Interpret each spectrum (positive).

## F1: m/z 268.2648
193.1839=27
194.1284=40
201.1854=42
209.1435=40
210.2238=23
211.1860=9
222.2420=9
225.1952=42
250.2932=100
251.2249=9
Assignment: Ion formula probably C17H34NO+. This scan alone may not settle the call. Much of the strong signal is not assigned to this ion. Retention 7.1 min.

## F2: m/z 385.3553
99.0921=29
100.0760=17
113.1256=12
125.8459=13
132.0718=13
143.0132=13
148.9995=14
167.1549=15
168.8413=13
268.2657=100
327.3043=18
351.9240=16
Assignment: Tentative formulas, best first: C21H45N4O2+ 0.12. Fragments with one fitting formula: 167.1549 C10H19N2+, 100.0760 C5H10NO+, 99.0921 C5H11N2+. Retention 7.2 min.

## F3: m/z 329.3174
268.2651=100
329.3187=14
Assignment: [M+H]+ of C19H40N2O2; a weak lead is N,N-dimethyl-3-(tetradecanoylamino)propan-1-amine oxide, CCCCCCCCCCCCCC(=O)NCCC[N+](C)(C)[O-] or something close to it. Retention 7.2 min.
Possible structures for C19H40N2O2 [M+H]+ (probability): N,N-dimethyl-3-(tetradecanoylamino)propan-1-amine oxide, CCCCCCCCCCCCCC(=O)NCCC[N+](C)(C)[O-] 0.53 | CCCCCCCCCCCCCC(=O)NCCCNCCO (in silico) 0.03 | none of these 0.44
Peaks: 268.2651 = C17H34NO+ (C2H7NO lost) | 329.3187 = precursor

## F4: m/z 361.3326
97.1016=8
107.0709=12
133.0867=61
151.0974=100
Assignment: [M+H]+ of C21H44O4; a weak lead is 2-[2-(2-pentadecoxyethoxy)ethoxy]ethanol, CCCCCCCCCCCCCCCOCCOCCOCCO or something close to it. Likely class: Organooxygen compounds. Retention 7.3 min.
Possible structures for C21H44O4 [M+H]+ (probability): 2-[2-(2-pentadecoxyethoxy)ethoxy]ethanol, CCCCCCCCCCCCCCCOCCOCCOCCO 0.40 | none of these 0.60
Peaks: 97.1016 = C7H13+ | 107.0709 = C4H11O3+ | 151.0974 = C6H15O4+

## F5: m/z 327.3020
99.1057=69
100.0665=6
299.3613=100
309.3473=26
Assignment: Ion formula probably C19H39N2O2+. Much of the strong signal is not assigned to this ion. Retention 7.3 min.

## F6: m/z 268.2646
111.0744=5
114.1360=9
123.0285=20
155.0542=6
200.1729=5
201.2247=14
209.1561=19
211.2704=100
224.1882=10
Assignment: Ion formula probably C17H34NO+. This scan alone may not settle the call. Much of the strong signal is not assigned to this ion. Retention 7.4 min.

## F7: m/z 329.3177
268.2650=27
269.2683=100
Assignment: Composition C19H41N2O2+; not identified further. This scan alone may not settle the call. Much of the strong signal is not assigned to this ion. Retention 7.6 min.

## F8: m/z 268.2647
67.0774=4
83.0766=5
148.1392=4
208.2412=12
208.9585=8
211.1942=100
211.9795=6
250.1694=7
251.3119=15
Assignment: Ion formula probably C17H34NO+. Retention 7.6 min.

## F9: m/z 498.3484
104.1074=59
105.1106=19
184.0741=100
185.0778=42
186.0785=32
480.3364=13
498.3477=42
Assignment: Ion formula probably C24H51NO7P+. Likely class: Glycerophospholipids. What was isolated is the M+2 isotope of that ion. Retention 7.8 min.

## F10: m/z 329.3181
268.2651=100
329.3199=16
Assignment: Ion formula probably C19H41N2O2+. Retention 7.8 min.
Possible structures for C19H40N2O2 [M+H]+ (probability): N,N-dimethyl-3-(tetradecanoylamino)propan-1-amine oxide, CCCCCCCCCCCCCC(=O)NCCC[N+](C)(C)[O-] 0.27 | none of these 0.73
Peaks: 268.2651 = C17H34NO+ (C2H7NO lost) | 329.3199 = precursor

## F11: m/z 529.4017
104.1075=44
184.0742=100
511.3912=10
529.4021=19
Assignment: Tentative formulas, best first: C32H53N2O4+ 0.82; C25H58N2O7P+ 0.15. Under C32H53N2O4+: fragments: 511.3912 C32H51N2O3+, 104.1075 C5H14NO+. Retention 7.9 min.

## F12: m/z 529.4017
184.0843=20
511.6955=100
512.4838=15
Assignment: Ion formula probably C32H53N2O4+. This scan alone may not settle the call. Much of the strong signal is not assigned to this ion. Retention 7.9 min.

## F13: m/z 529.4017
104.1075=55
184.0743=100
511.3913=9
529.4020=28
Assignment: Tentative formulas, best first: C32H53N2O4+ 0.85; C25H58N2O7P+ 0.13. Top candidate: [M+H]+ of C32H52N2O4. Under C32H53N2O4+: fragment formulas: 511.3913 C32H51N2O3+, 104.1075 C5H14NO+. Retention 8.0 min.

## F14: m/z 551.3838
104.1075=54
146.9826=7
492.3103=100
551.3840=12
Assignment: Mass differences fit C3H9N to 492.3103. Fragments with one fitting formula: 104.1075 C5H14NO+. Possible markers: 104.1075 (choline). Retention 8.0 min.

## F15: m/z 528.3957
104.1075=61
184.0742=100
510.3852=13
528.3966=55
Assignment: Mass differences fit H2O to 510.3852. Fragments with one fitting formula: 104.1075 C5H14NO+. Possible markers: 104.1075 (choline). Retention 8.0 min.

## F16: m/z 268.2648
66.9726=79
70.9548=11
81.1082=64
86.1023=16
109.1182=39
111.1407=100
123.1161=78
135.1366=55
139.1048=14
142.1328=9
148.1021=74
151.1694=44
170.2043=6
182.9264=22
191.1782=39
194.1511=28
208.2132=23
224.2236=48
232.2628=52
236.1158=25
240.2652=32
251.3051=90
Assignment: Ion formula probably C17H34NO+. This scan alone may not settle the call. Much of the strong signal is not assigned to this ion. Retention 8.1 min.

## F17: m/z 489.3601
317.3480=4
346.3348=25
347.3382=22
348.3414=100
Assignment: Composition C30H49O5+; not identified further. This scan alone may not settle the call. Retention 8.1 min.
Possible structures for C30H48O5 [M+H]+ (probability): bayogenin, CC1(C)CCC2(C(=O)O)CCC3(C)C(=CCC4C5(C)CC(O)C(O)C(C)(CO)C5CCC43C)C2C1 0.11 | none of these 0.89

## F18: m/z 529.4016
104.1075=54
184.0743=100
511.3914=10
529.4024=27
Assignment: Tentative formulas, best first: C32H53N2O4+ 0.85; C25H58N2O7P+ 0.14. Top candidate: [M+H]+ of C32H52N2O4. Under C32H53N2O4+: fragment formulas: 511.3914 C32H51N2O3+, 104.1075 C5H14NO+. Retention 8.2 min.

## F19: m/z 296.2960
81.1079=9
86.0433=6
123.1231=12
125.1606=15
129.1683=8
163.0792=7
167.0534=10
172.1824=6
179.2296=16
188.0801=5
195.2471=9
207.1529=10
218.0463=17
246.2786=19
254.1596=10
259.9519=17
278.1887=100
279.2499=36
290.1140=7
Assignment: Ion formula probably C19H38NO+. This scan alone may not settle the call. Much of the strong signal is not assigned to this ion. Retention 8.2 min.

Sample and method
Source: Homo sapiens
Instrument: LTQ Orbitrap Velos
Study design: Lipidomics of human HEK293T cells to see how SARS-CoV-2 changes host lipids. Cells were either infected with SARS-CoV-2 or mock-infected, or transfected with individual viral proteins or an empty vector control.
Sample: material: cells; time: 48 h; strain: HEK293T
Project: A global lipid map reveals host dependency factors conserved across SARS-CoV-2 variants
